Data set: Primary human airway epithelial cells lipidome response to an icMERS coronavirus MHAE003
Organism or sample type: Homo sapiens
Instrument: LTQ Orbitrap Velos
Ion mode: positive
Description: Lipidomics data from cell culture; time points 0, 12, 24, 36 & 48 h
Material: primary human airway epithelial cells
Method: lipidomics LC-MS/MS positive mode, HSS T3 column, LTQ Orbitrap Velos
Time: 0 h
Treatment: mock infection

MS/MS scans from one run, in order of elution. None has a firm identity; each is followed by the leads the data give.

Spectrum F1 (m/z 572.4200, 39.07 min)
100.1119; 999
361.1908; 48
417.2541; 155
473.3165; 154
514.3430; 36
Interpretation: Small ions: 100.1119 C6H14N+. Ranked ion formulas (unconfirmed): C35H59NO3P+ 0.11. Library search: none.

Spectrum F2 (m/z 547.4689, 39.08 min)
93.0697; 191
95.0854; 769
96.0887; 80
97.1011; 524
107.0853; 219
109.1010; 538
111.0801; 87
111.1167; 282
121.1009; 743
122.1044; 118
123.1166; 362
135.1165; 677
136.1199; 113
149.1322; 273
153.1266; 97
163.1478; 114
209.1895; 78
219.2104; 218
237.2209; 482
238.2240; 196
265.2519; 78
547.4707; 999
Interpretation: Ion C35H63O4+, likely [M+H-H2O]+ of C35H64O5; structure open. Estimated probability 0.90.
Assigned peaks: 93.0697 C7H9+; 95.0854 C7H11+; 97.1011 C7H13+; 107.0853 C8H11+; 109.1010 C8H13+; 111.0801 C7H11O+; 111.1167 C8H15+; 121.1009 C9H13+; 123.1166 C9H15+; 135.1165 C10H15+; 149.1322 C11H17+; 153.1266 C10H17O+; 163.1478 C12H19+; 209.1895 C14H25O+; 219.2104 C16H27+; 237.2209 C16H29O+; 265.2519 C18H33O+; 547.4707 C35H63O4+ precursor

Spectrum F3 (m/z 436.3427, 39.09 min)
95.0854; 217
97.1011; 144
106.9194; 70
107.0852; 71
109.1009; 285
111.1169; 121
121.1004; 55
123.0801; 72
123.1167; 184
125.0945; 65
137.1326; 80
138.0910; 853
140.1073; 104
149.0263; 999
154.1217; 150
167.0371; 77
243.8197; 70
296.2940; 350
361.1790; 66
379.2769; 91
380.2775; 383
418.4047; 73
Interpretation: Small ions: 140.1073 C8H14NO+, 137.1326 C10H17+, 123.1167 C9H15+, 121.1004 C9H13+, 111.1169 C8H15+, 109.1009 C8H13+, 107.0852 C8H11+, 97.1011 C7H13+, 95.0854 C7H11+. Formula: undetermined. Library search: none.

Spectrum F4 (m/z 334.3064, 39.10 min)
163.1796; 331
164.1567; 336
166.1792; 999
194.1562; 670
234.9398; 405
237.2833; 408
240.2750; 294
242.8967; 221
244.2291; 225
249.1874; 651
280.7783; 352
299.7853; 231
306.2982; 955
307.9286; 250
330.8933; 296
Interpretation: Best ion formula, uncertain: C22H40NO+. This scan alone may not settle the call. Much of the strong signal is not assigned to this ion.

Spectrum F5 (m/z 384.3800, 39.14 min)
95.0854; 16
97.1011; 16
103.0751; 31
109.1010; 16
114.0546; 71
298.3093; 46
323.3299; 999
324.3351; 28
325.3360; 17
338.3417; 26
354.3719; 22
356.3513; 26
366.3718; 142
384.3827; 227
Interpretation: Ion C24H50NO2+, likely [M+H]+ of C24H49NO2; structure open. Estimated probability 0.80.
Assigned peaks: 298.3093 C19H40NO+ loss of C5H10O; 323.3299 C22H43O+ loss of C2H7NO; 366.3718 C24H48NO+ loss of H2O; 384.3827 C24H50NO2+ precursor
Ranked candidates for C24H49NO2 [M+H]+: NAE 22:0, CCCCCCCCCCCCCCCCCCCCCC(=O)NCCO 0.29; something else 0.71

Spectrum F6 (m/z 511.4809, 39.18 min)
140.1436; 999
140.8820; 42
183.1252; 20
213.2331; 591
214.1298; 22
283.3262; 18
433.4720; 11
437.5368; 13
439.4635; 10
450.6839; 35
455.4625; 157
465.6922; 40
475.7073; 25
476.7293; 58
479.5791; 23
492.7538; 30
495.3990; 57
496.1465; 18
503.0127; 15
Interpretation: Tentatively the lipid Cer 31:2;O2 (C31H59NO3, [M+NH4]+). Estimated probability 0.53.
Assigned peaks: 140.1436 C9H18N+; 213.2331 C13H29N2+

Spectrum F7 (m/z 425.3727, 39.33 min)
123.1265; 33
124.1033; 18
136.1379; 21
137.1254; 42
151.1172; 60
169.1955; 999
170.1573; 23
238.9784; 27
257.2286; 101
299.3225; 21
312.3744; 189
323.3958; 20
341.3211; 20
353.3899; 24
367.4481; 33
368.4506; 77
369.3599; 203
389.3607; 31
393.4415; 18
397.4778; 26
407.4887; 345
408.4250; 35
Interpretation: Best ion formula, uncertain: C25H49N2O3+. Estimated probability 0.57.
Assigned peaks: 169.1955 C12H25+

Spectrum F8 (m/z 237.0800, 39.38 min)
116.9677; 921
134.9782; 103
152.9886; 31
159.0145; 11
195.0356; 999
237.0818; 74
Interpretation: Probably not a sample metabolite as such: calcium adduct ion, CaC8H21O3S+. Estimated probability 0.93.

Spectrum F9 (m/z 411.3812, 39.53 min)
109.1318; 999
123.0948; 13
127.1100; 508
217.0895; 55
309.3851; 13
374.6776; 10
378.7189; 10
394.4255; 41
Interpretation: Best ion formula, uncertain: C26H51O3+. This scan alone may not settle the call. Much of the strong signal is not assigned to this ion.

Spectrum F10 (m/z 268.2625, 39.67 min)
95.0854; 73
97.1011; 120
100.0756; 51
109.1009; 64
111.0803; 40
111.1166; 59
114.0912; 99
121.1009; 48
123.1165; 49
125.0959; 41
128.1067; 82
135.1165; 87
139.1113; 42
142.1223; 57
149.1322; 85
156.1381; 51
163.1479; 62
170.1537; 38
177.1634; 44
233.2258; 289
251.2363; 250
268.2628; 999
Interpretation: Tentatively the lipid FA 17:1 amide (C17H33NO, [M+H]+). Estimated probability 0.63.
Assigned peaks: 95.0854 C7H11+; 97.1011 C7H13+; 100.0756 C5H10NO+; 109.1009 C8H13+; 111.0803 C7H11O+; 111.1166 C8H15+; 114.0912 C6H12NO+; 121.1009 C9H13+; 123.1165 C9H15+; 125.0959 C8H13O+; 128.1067 C7H14NO+; 135.1165 C10H15+; 139.1113 C9H15O+; 142.1223 C8H16NO+; 156.1381 C9H18NO+; 170.1537 C10H20NO+ loss of C7H14; 233.2258 C17H29+ loss of H2O + NH3; 251.2363 C17H31O+ loss of NH3; 268.2628 C17H34NO+ precursor

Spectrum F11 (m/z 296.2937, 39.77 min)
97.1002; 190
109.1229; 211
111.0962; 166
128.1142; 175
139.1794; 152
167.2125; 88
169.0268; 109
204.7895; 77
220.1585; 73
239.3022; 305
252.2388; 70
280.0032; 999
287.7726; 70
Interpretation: Best ion formula, uncertain: C19H38NO+. Much of the strong signal is not assigned to this ion.

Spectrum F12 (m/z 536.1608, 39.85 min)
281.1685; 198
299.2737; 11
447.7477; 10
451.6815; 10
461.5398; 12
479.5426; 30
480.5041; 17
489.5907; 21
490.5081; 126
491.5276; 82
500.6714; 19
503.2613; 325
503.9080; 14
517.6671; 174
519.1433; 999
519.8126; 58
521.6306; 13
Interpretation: Likely siloxane background ion. This scan alone may not settle the call. Estimated probability 0.93.

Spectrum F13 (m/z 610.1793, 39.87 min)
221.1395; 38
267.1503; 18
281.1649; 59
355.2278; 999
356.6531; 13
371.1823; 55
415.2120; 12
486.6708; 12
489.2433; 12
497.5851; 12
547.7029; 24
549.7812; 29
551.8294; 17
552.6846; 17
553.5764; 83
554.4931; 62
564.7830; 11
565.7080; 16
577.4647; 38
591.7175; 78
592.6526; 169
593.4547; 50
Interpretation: Likely siloxane background ion. This scan alone may not settle the call. Estimated probability 0.85.

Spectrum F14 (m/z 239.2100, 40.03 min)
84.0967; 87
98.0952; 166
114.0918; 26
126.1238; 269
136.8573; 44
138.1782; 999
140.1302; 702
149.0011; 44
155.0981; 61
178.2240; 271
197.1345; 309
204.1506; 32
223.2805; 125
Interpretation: Ion formula C14H27N2O+; adduct and structure open. This scan alone may not settle the call. Much of the strong signal is not assigned to this ion.

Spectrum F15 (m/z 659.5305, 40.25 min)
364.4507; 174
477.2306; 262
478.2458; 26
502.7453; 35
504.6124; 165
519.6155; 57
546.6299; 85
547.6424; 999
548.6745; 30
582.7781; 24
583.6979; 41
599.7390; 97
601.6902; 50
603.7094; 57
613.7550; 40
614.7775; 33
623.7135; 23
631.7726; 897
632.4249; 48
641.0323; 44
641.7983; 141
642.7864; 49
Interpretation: Likely inorganic or metal-containing ion. This scan alone may not settle the call. Estimated probability 0.69.

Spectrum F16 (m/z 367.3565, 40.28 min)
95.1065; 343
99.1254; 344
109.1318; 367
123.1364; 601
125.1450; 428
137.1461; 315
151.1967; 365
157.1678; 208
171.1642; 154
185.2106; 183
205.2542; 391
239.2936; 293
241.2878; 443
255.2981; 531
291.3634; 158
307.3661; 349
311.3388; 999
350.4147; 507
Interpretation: Best ion formula, uncertain: C24H47O2+. Much of the strong signal is not assigned to this ion.

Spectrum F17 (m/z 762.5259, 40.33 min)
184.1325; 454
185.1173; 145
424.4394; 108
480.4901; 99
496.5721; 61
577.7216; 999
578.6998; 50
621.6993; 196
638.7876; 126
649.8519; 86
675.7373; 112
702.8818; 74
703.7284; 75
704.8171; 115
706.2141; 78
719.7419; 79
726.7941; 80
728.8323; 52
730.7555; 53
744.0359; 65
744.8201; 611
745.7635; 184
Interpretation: Best ion formula, uncertain: C40H77NO10P+. Much of the strong signal is not assigned to this ion.

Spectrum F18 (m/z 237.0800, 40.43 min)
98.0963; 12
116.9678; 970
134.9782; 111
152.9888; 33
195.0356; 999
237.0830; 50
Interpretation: Probably not a sample metabolite as such: calcium adduct ion, CaC8H21O3S+. Estimated probability 0.93.

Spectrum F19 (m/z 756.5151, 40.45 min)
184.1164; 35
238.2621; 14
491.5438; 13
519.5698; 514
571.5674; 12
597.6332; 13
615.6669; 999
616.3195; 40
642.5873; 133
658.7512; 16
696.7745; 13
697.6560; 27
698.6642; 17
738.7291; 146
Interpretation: Ion formula C41H75NO9P+; adduct and structure open. This scan alone may not settle the call. Much of the strong signal is not assigned to this ion.

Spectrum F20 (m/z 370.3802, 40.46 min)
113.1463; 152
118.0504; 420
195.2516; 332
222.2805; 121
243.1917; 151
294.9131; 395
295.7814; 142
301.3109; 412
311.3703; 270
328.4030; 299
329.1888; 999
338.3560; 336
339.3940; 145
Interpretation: Neutral losses: CH4O to 338.3560. Small ions: 118.0504 C4H8NO3+. Formula: undetermined. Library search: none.

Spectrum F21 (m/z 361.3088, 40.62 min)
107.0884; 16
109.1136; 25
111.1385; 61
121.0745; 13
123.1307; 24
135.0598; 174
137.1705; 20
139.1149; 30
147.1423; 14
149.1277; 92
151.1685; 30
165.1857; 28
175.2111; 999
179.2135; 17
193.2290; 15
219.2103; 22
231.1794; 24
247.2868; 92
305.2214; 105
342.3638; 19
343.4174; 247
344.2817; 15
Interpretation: Best ion formula, uncertain: C24H41O2+. This scan alone may not settle the call. Much of the strong signal is not assigned to this ion.

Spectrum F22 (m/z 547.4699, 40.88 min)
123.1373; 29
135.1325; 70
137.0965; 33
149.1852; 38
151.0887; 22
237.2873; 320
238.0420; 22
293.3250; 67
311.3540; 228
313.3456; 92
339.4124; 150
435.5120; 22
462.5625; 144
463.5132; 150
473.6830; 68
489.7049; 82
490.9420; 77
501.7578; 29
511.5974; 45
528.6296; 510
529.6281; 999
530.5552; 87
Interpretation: Ion formula C35H63O4+; adduct and structure open. This scan alone may not settle the call. Much of the strong signal is not assigned to this ion.
